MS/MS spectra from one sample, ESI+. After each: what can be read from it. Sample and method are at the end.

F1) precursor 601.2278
strong (>30%): 521.2175 [C31H29N4O4+ loss of CH4O4] 557.2385 [C31H33N4O6+ loss of CO2] 558.2416
medium (5-30%): 469.1826 484.2093 495.2387 [C30H31N4O3+] 496.2424 513.2487 [C30H33N4O4+ loss of C2O4] 514.2526 522.2211 539.2283 [C31H31N4O5+ loss of CH2O3] 540.2318
weak (<5%): 257.1277 271.1437 439.2127 440.2203 455.1700 469.2559 470.1884 485.2128 512.2399 528.1988 559.2443 565.2058 583.2166
Assignment: C32H33N4O8+; most likely C32H32N4O8 as [M+H]+. No structure assigned. RT = 16.2 min

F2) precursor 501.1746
strong (>30%): 149.0231 [C8H5O3+] 189.0548 [C11H9O3+] 341.0665
medium (5-30%): 95.0849 [C7H11+] 117.0692 [C9H9+] 133.1010 [C10H13+] 138.9230 193.0501 207.0636 233.0805 [C13H13O4+] 371.2213 385.0896 427.2487 429.2819 430.4474
weak (<5%): 73.9952 75.0669 79.0097 96.1146 114.0348 149.0589 [C9H9O2+] 165.9954 285.9576 288.9501 446.9438 478.0047
Assignment: C26H29O10+; most likely C26H28O10 as [M+H]+. No structure assigned. This scan alone may not settle the call. RT = 17.1 min

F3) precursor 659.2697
strong (>30%): 404.1962 [C24H26N3O3+] 485.2177 [C28H29N4O4+] 499.2333 [C29H31N4O4+] 500.2399 527.2694 537.2491 [C32H33N4O4+] 555.2593 [C32H35N4O5+] 572.2618 573.2652 599.2490 [C33H35N4O7+ loss of C2H4O2]
medium (5-30%): 376.2016 [C23H26N3O2+] 388.2017 [C24H26N3O2+] 405.1998 456.2503 486.2223 [C25H32N3O7+] 501.2434 511.2279 512.2346 513.2470 526.2150 528.2716 538.2534 539.2258 [C30H35O9+] 541.2434 542.2474 543.2211 [C30H31N4O6+] 551.2261 556.2634 557.2377 [C31H33N4O6+] 560.2614 571.2542 [C32H35N4O6+ loss of C3H4O3] 574.2690 581.2388 [C33H33N4O6+ loss of C2H6O3] 582.2432 [C30H36N3O9+ loss of C5H3N] 600.2531 615.2806 [C34H39N4O7+ loss of CO2]
Assignment: C35H39N4O9+; most likely C35H38N4O9 as [M+H]+. No structure assigned. RT = 16.5 min

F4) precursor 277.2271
strong (>30%): 193.1335 [C11H17N2O+ loss of C6H12] 235.1803 [C14H23N2O+ loss of C3H6]
medium (5-30%): 74.0962 [C4H12N+] 100.0755 [C5H10NO+] 277.2272 [C17H29N2O+ precursor]
weak (<5%): 161.0960 162.0996 189.0736
Assignment: [M+H]+ of C17H28N2O; best candidate, uncertain: 3-[2,6-di(propan-2-yl)phenyl]-1,1-diethylurea, CCN(CC)C(=O)Nc1c(C(C)C)cccc1C(C)C. Class: Benzene and substituted derivatives. RT = 16.9 min.
Chance of each structure for C17H28N2O [M+H]+: 66% 3-[2,6-di(propan-2-yl)phenyl]-1,1-diethylurea, CCN(CC)C(=O)Nc1c(C(C)C)cccc1C(C)C; 34% something else

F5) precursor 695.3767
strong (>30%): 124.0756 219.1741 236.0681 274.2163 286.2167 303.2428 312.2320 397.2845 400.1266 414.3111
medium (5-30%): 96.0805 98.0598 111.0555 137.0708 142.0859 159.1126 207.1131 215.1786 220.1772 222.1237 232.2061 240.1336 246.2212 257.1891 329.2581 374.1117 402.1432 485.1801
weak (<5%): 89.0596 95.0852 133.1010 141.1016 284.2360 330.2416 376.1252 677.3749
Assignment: By mass alone: 159.1126 C7H15N2O2+, 142.0859 C7H12NO2+, 137.0708 C7H9N2O+, 124.0756 C7H10NO+, 98.0598 C5H8NO+, 96.0805 C6H10N+. RT = 17.3 min

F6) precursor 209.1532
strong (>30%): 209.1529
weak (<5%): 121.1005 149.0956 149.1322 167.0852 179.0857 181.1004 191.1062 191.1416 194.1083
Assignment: Ion formula probably C13H21O2+. RT = 16.9 min

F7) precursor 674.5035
strong (>30%): 59.0488 [C3H7O+] 117.0907 [C6H13O2+]
medium (5-30%): 57.0334 [C3H5O+] 63.0363 67.9653 72.9791 95.9361 109.0297 109.0375 114.0750 115.0756 [C6H11O2+] 136.9079 175.1334 [C9H19O3+] 175.9887 184.8823 197.1517 236.0465 255.0777 352.3000 [C25H38N+] 404.9737 407.8558 479.2645 541.0622 543.0927 601.8157
weak (<5%): 74.9501
Assignment: [M+NH4]+ of C33H68O12, probably PPG (11), CC(O)COC(C)COC(C)COC(C)COC(C)COC(C)COC(C)COC(C)COC(C)COC(C)COC(C)CO. This scan alone may not settle the call. RT = 16.5 min.
Chance of each structure for C33H68O12 [M+NH4]+: 72% PPG (11), CC(O)COC(C)COC(C)COC(C)COC(C)COC(C)COC(C)COC(C)COC(C)COC(C)COC(C)CO; 28% something else

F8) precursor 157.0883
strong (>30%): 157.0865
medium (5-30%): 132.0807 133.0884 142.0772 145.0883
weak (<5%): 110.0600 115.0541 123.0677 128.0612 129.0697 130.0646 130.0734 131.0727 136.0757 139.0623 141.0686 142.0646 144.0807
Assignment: By mass alone: 144.0807 C10H10N+, 142.0646 C10H8N+, 130.0646 C9H8N+, 129.0697 C10H9+, 115.0541 C9H7+. Commonly read as 130.0646 (indole methylene), though other structures fit. RT = 16.6 min

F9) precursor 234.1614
strong (>30%): 83.0853 [C6H11+] 97.1009 [C7H13+] 163.1481 234.1610 [C12H25ClNO+ precursor]
medium (5-30%): 69.0697 [C5H9+] 81.0697 [C6H9+] 86.0597 [C4H8NO+] 93.0695 [C7H9+] 95.0853 [C7H11+] 97.0644 [C6H9O+] 100.0754 [C5H10NO+] 107.0854 [C8H11+] 109.1012 [C8H13+] 111.0802 [C7H11O+] 114.0911 [C6H12NO+] 121.1011 [C9H13+] 123.1166 [C9H15+] 125.0962 [C8H13O+] 128.1069 [C7H14NO+] 135.1172 139.1115 142.1230 [C8H16NO+ loss of C4H9Cl] 181.1588 190.0412 198.1852 [C12H24NO+ loss of HCl] 214.0414 222.0465
weak (<5%): 55.0541 [C4H7+] 111.1163 [C8H15+] 139.1482 [C10H19+ loss of C2H6ClNO] 156.1743 [C10H22N+ loss of C2H3ClO] 194.0357 198.0459 218.0356 219.0799 219.1163
Assignment: Ion formula probably C12H25ClNO+. RT = 16.8 min

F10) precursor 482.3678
strong (>30%): 57.0332 [C3H5O+] 59.0488 [C3H7O+] 99.0801 [C6H11O+] 115.0751 [C6H11O2+] 157.1220 [C9H17O2+]
medium (5-30%): 75.0435 [C3H7O2+] 81.0696 [C6H9+] 97.0646 [C6H9O+] 104.1063 117.0910 [C6H13O2+] 184.0727 [C9H12O4+•]
weak (<5%): 62.9180 65.9248 69.0694 72.9351 81.0403 90.0515 101.0958 102.8783 116.8433 116.9896 134.8448 151.9213 171.1106 190.9326 194.2214 256.9978 283.9837 326.7799 361.4424 362.9117
Assignment: C24H52NO8+; most likely C24H48O8 as [M+NH4]+. No structure assigned. Class: Organooxygen compounds. RT = 16.7 min.
Chance of each structure for C24H48O8 [M+NH4]+: 22% C=CCOCC(C)OCC(C)OCC(C)OCC(C)OCC(C)OCC(C)OCC(C)O (in silico); 78% something else

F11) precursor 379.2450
strong (>30%): 321.2032 [C17H30NaO4+ loss of C3H6O] 379.2451 [C20H36NaO5+ precursor]
medium (5-30%): 253.1406 [C12H22NaO4+] 303.1926 [C17H28NaO3+ loss of C3H8O2] 361.2355
weak (<5%): 195.0991 [C9H16NaO3+] 235.1313 275.1614
Assignment: C20H36NaO5+; most likely C20H36O5 as [M+Na]+. No structure assigned. RT = 17.0 min

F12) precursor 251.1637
strong (>30%): 195.1014 [C11H15O3+ loss of C4H8] 251.1637 [C15H23O3+ precursor]
medium (5-30%): 57.0696 [C4H9+] 139.0388 [C7H7O3+]
Assignment: [M+H]+ of C15H22O3; best candidate, uncertain: 3,5-Di-Tert-Butyl-4-Hydroxybenzoic Acid, CC(C)(C)c1cc(C(=O)O)cc(C(C)(C)C)c1O. Class: Benzene and substituted derivatives. RT = 16.7 min.
Chance of each structure for C15H22O3 [M+H]+: 57% 3,5-Di-Tert-Butyl-4-Hydroxybenzoic Acid, CC(C)(C)c1cc(C(=O)O)cc(C(C)(C)C)c1O; 43% something else

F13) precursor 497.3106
strong (>30%): 109.1010 [C8H13+] 151.1116 [C10H15O+] 193.1588 [C13H21O+]
medium (5-30%): 81.0693 [C6H9+] 83.0484 [C5H7O+] 85.0642 [C5H9O+] 93.0700 [C7H9+] 95.0490 [C6H7O+] 95.0847 [C7H11+] 97.0640 [C6H9O+] 105.0691 [C8H9+] 107.0854 [C8H11+] 109.0648 [C7H9O+] 119.0844 [C9H11+] 121.0636 [C8H9O+] 121.1013 [C9H13+] 123.1169 [C9H15+] 127.0744 [C7H11O2+] 133.1001 [C10H13+] 135.0794 [C9H11O+] 135.1157 [C10H15+] 137.0588 [C8H9O2+] 139.0748 [C8H11O2+] 145.1011 [C11H13+] 151.0746 [C9H11O2+] 155.0690 [C8H11O3+] 157.1001 [C12H13+] 159.1170 [C12H15+] 161.1315 [C12H17+] 175.1110 [C12H15O+] 177.1258 187.1108 [C13H15O+] 205.1227 [C13H17O2+] 219.1731 [C15H23O+] 229.1222 [C15H17O2+] 237.1834 [C15H25O2+]
Assignment: C27H45O8+; most likely C27H44O8 as [M+H]+. No structure assigned. RT = 16.4 min

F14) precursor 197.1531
strong (>30%): 141.0908 [C8H13O2+ loss of C4H8] 197.1537 [C12H21O2+ precursor]
medium (5-30%): 57.0696 [C4H9+] 179.1065 187.0538
weak (<5%): 95.0853 127.0751 135.1166 155.0853 161.0958 169.1007 182.1086 185.0382 191.0486
Assignment: C12H21O2+; most likely C12H20O2 as [M+H]+. No structure assigned. RT = 16.8 min

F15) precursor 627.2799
strong (>30%): 481.2214 554.2510 583.2897 [C34H39N4O5+ loss of CO2]
medium (5-30%): 437.2278 456.1912 [C27H26N3O4+] 467.2121 480.2462 482.2296 495.2432 509.2517 510.2621 [C33H36NO4+] 513.2721 [C32H37N2O4+] 524.2367 [C28H34N3O7+] 540.2313 553.2877 565.2764 567.2611 581.2748 [C34H37N4O5+ loss of CH2O2] 627.2764 [C35H39N4O7+ precursor]
weak (<5%): 121.0331 164.8825 215.7543 234.1128 356.1979 407.2196 452.2601 477.2240 479.2372 492.2477 493.2563 523.2267 536.2352 539.2438 558.5131 585.3553 609.2563
Assignment: C35H39N4O7+; most likely C35H38N4O7 as [M+H]+. No structure assigned. RT = 16.1 min

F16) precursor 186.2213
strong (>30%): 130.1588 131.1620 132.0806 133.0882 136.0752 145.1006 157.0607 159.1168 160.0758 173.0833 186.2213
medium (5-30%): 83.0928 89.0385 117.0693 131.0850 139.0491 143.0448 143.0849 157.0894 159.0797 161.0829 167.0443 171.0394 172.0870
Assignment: Ion formula probably C12H28N+. Much of the strong signal is not assigned to this ion. RT = 16.6 min

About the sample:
Source given for the study: environmental samples
Instrument: Q Exactive
Preparation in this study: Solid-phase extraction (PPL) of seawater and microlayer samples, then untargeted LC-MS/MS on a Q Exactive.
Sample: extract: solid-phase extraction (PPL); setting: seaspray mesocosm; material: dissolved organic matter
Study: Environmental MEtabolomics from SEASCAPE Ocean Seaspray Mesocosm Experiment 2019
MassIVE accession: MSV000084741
